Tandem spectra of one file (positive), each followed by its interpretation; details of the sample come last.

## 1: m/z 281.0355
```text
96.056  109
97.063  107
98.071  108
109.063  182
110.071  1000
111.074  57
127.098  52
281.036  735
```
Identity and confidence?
Ranked ion formulas (unconfirmed): C8H14N2O5PS+ (91% of fragment height). Observed at 280 s.

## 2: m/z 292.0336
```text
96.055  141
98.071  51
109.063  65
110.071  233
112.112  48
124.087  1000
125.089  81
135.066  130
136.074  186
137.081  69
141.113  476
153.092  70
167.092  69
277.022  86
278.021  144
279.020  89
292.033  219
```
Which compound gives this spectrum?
Ranked ion formulas (unconfirmed): C8H16KNO6P+ (90% of fragment height). Observed at 312 s.

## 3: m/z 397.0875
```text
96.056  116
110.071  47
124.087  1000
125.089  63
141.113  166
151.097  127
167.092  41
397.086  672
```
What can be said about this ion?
Ranked ion formulas (unconfirmed): C16H17N2O10+ (89% of fragment height). Observed at 312 s.

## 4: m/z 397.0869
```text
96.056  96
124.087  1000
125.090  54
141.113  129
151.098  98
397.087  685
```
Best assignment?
Ranked ion formulas (unconfirmed): C16H17N2O10+ (93% of fragment height). Observed at 313 s.

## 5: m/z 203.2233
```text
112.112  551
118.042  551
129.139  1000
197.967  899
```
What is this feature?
Tentatively Spermine, NCCCNCCCCNCCCN or a related isomer (C10H26N4, [M+H]+). Some main peaks are unassigned, so the spectrum may be mixed. Observed at 308 s.

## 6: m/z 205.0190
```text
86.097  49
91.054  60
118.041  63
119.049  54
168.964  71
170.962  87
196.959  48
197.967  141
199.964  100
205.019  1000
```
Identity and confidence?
Likely inorganic or metal-containing ion. A better scan would help confirm this. Confidence 0.78. Observed at 289 s.

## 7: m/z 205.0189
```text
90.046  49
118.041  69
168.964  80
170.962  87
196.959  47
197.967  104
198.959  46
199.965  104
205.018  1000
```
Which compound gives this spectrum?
Likely inorganic or metal-containing ion. Confidence 0.80. Observed at 287 s.

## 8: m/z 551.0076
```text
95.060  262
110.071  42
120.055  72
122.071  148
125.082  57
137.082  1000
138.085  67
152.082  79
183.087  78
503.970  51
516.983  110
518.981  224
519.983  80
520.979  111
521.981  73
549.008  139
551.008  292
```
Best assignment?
Losses from the precursor: CH4O to 518.981. By mass alone: 95.060 C5H7N2+. Observed at 323 s.

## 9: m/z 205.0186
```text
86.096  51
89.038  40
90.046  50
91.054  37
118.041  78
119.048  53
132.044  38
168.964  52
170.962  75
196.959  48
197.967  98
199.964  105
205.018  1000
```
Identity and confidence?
Likely inorganic or metal-containing ion. A better scan would help confirm this. Confidence 0.78. Observed at 123 s.

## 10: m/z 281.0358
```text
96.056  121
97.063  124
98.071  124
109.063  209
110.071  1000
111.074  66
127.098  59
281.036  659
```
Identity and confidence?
Ranked ion formulas (unconfirmed): C8H14N2O5PS+ (91% of fragment height). Observed at 294 s.

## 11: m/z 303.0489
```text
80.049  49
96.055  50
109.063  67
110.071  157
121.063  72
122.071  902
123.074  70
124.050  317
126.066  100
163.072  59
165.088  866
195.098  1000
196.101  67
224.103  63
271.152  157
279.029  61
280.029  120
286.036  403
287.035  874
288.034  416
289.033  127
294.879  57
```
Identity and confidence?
Best ion formula, uncertain: C13H17BrN2Na+. Another ion of the same compound would help confirm this. Some main peaks are unassigned, so the spectrum may be mixed. Observed at 298 s.

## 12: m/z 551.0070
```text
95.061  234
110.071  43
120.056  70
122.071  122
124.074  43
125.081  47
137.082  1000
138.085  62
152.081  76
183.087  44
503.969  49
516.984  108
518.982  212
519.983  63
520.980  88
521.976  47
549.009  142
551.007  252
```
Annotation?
Losses from the precursor: CH4O to 518.982. By mass alone: 95.061 C5H7N2+. Observed at 322 s.

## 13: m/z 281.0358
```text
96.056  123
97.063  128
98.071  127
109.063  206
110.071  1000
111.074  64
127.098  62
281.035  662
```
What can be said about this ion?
Ranked ion formulas (unconfirmed): C8H14N2O5PS+ (91% of fragment height). Observed at 297 s.

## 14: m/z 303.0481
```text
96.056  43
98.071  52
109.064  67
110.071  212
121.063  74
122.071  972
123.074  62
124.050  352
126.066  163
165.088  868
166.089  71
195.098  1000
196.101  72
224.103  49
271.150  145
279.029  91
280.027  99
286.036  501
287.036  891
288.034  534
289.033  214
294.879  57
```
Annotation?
Best ion formula, uncertain: C13H17BrN2Na+. Another ion of the same compound would help confirm this. Some main peaks are unassigned, so the spectrum may be mixed. Observed at 299 s.

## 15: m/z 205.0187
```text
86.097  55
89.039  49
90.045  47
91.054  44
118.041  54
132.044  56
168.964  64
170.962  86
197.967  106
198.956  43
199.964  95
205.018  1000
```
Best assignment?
Likely inorganic or metal-containing ion. A better scan would help confirm this. Confidence 0.78. Observed at 125 s.

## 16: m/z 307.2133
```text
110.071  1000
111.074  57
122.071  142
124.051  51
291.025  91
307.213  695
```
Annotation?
Peaks explained: 124.051 C5H6N3O+, 122.071 C6H8N3+, 110.071 C5H8N3+. Best ion formula, uncertain: C16H27N4O2+. Confidence 0.63. Observed at 323 s.

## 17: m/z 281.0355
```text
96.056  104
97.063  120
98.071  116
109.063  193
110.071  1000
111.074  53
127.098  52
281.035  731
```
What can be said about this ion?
Ranked ion formulas (unconfirmed): C8H14N2O5PS+ (91% of fragment height). Observed at 282 s.

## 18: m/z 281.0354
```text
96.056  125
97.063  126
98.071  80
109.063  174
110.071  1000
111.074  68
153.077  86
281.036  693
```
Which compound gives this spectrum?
Ranked ion formulas (unconfirmed): C8H14N2O5PS+ (92% of fragment height). Observed at 246 s.

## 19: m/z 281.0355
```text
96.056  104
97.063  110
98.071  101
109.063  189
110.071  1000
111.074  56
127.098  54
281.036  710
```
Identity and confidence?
Ranked ion formulas (unconfirmed): C8H14N2O5PS+ (91% of fragment height). Observed at 278 s.

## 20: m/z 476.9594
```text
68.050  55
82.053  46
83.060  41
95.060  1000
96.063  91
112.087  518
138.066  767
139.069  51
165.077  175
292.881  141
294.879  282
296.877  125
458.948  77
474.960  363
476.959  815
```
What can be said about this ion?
By mass alone: 95.060 C5H7N2+, 68.050 C4H6N+. Observed at 318 s.

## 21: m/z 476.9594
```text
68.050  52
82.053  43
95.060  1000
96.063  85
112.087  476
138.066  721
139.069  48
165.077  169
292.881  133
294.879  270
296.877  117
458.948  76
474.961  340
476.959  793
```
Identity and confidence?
By mass alone: 95.060 C5H7N2+, 68.050 C4H6N+. Observed at 320 s.

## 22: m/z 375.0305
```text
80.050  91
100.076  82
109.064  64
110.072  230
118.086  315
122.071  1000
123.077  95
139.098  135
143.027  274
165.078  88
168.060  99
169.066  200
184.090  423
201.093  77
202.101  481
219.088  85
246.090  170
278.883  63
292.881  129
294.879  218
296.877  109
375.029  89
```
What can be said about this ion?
By mass alone: 118.086 C5H12NO2+, 80.050 C5H6N+. Observed at 310 s.

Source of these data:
Sample origin: Pseudoceratina (sponge)
Method: C18 reversed phase, positive ESI, Bruker ImpactII Qq-TOF
Material: frozen sponge tissue
Extract: dichloromethane-methanol (1:1)
Setting: Solomon Islands
Dataset: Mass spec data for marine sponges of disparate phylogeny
Keywords: Marine sponge, Natural products
